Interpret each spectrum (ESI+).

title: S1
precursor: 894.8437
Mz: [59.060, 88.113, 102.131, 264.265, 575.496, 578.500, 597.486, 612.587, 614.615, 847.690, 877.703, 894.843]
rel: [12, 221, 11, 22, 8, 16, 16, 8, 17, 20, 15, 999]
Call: Ion formula probably C56H112NO6+. A better scan would help confirm this. Observed at 634 s.

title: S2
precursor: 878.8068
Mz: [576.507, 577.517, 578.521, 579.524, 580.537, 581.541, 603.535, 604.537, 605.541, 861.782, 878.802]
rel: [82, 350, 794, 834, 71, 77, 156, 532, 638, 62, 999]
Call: Ion formula probably C55H106NO6+. The selected precursor is its M+2 isotope peak. Observed at 636 s.

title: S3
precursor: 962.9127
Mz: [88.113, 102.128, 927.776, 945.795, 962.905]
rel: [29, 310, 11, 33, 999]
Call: Ion formula probably C61H120NO6+. Likely class: Glycerolipids. A better scan would help confirm this. Observed at 650 s.

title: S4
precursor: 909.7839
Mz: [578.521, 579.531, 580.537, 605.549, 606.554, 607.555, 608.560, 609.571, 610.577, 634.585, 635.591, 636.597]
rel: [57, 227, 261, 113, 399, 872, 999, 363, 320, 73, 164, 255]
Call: Composition C57H106NaO6+; not identified further. Another ion of the same compound would help confirm this. Observed at 662 s.

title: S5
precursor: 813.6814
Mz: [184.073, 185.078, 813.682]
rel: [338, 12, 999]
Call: Probably SM 42:2;O2, C47H93N2O6P, as [M+H]+. Observed at 680 s.
Peak formulas, by exact mass: 184.073: C5H15NO4P+; 813.682: C47H94N2O6P+ precursor

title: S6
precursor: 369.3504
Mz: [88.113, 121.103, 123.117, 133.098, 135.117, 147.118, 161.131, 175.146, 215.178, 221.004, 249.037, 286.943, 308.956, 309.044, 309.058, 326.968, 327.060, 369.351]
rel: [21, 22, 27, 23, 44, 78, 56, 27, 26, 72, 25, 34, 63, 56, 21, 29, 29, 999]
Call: Ion formula probably C27H45+. Observed at 779 s.

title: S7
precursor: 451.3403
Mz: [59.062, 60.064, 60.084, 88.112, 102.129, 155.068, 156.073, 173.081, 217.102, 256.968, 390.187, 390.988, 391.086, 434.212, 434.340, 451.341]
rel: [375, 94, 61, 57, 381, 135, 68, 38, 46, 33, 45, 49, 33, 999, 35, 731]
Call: By mass alone: 102.129 C6H16N+, 88.112 C5H14N+. Observed at 957 s.

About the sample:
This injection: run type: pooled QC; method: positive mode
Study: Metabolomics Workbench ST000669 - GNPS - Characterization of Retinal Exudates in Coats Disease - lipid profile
Tags: Metabolomics Workbench, ST000669, MS analysis
MassIVE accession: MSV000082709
